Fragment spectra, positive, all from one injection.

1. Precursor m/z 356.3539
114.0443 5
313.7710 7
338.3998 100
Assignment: The ion is C22H46NO2+. Much of the strong signal is not assigned to this ion. It comes off at 28.2 min.

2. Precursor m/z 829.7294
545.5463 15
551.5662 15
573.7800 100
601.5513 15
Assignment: The ion is C51H98NaO6+. A better scan would help confirm this. Much of the strong signal is not assigned to this ion. It comes off at 28.3 min.

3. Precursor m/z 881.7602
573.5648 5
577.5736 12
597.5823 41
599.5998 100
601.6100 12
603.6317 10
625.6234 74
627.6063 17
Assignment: C55H102NaO6+; most likely C55H102O6 as [M+Na]+. No structure assigned. Class: Glycerolipids. A better scan would help confirm this. It comes off at 28.4 min.
Fragment ions: 573.5648 = C39H73O2+ | 577.5736 = C42H73+ | 597.5823 = C38H77O4+ | 599.5998 = C38H79O4+ | 627.6063 = C41H80NaO2+

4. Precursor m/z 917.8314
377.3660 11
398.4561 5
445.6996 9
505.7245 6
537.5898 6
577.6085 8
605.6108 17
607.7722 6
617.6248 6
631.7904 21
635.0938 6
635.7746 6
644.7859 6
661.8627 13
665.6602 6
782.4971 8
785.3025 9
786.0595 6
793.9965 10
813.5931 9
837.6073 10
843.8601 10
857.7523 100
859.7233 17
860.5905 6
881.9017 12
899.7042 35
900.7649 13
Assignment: Best ion formula, uncertain: C57H109N2O6+. This ion alone may not settle the call. It comes off at 28.2 min.

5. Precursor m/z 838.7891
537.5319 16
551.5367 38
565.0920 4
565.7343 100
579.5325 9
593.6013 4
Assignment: Best ion formula, uncertain: C52H104NO6+. It comes off at 28.5 min.

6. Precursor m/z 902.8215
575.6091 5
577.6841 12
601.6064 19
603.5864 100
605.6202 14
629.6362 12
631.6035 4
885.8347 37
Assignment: The ion is C57H108NO6+. A better scan would help confirm this. It comes off at 28.3 min.

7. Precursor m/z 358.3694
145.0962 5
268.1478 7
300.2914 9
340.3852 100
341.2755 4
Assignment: The ion is C22H48NO2+. Much of the strong signal is not assigned to this ion. It comes off at 28.2 min.

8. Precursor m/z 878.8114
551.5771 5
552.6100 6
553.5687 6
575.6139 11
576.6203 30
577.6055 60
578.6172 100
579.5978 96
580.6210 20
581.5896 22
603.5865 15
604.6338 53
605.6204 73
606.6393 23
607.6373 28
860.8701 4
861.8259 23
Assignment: Best ion formula, uncertain: C55H106NO6+. What was isolated is the M+2 isotope of that ion. It comes off at 28.4 min.

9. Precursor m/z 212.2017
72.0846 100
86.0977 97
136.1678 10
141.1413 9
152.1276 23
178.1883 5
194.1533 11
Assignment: Best ion formula, uncertain: C13H26NO+. A better scan would help confirm this. Much of the strong signal is not assigned to this ion. It comes off at 27.9 min.

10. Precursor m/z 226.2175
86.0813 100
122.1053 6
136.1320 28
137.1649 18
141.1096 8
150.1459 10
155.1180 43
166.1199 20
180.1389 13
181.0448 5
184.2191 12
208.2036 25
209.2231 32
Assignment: Best ion formula, uncertain: C14H28NO+. A better scan would help confirm this. Much of the strong signal is not assigned to this ion. It comes off at 28.1 min.

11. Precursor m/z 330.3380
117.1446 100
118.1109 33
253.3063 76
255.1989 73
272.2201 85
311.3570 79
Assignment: Best ion formula, uncertain: C20H44NO2+. Much of the strong signal is not assigned to this ion. It comes off at 28.0 min.

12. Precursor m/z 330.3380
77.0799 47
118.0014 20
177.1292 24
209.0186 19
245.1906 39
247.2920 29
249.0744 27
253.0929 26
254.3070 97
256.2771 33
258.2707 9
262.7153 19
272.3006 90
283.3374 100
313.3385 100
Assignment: The ion is C20H44NO2+. Much of the strong signal is not assigned to this ion. It comes off at 28.4 min.

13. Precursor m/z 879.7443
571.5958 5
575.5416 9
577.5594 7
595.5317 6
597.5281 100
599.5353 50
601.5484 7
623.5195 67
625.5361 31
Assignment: The ion is C55H100NaO6+. A better scan would help confirm this. It comes off at 27.9 min.

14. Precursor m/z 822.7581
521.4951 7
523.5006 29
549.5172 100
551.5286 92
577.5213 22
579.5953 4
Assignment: Best ion formula, uncertain: C51H100NO6+. A better scan would help confirm this. It comes off at 28.0 min.
Fragment ions: 521.4951 = C34H65O3+ | 577.5213 = C37H69O4+

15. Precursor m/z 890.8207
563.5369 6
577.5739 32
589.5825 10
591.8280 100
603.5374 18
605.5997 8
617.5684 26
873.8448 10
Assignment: Best ion formula, uncertain: C56H108NO6+. A better scan would help confirm this. Much of the strong signal is not assigned to this ion. It comes off at 28.4 min.

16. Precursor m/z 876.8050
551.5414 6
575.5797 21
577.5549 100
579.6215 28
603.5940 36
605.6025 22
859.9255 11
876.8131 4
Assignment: Best ion formula, uncertain: C55H106NO6+. It comes off at 28.5 min.

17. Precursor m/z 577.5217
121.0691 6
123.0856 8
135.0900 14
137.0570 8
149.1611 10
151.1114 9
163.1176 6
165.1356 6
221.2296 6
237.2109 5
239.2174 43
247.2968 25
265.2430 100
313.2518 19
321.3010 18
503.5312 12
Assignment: The ion is C37H69O4+. A better scan would help confirm this. Much of the strong signal is not assigned to this ion. It comes off at 28.3 min.

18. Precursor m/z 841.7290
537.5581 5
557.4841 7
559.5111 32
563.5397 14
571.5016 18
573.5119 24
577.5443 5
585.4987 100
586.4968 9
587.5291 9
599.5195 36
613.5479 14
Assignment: The ion is C52H98NaO6+. A better scan would help confirm this. It comes off at 28.1 min.

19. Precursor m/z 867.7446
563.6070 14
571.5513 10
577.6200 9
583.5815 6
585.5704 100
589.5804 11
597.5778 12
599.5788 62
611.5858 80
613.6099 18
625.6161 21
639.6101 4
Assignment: The ion is C54H100NaO6+. A better scan would help confirm this. It comes off at 28.1 min.

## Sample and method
Sample origin: Homo sapiens
Instrument: LTQ Orbitrap Velos
This injection: material: cells; time: 48 h; strain: HEK293T
Project: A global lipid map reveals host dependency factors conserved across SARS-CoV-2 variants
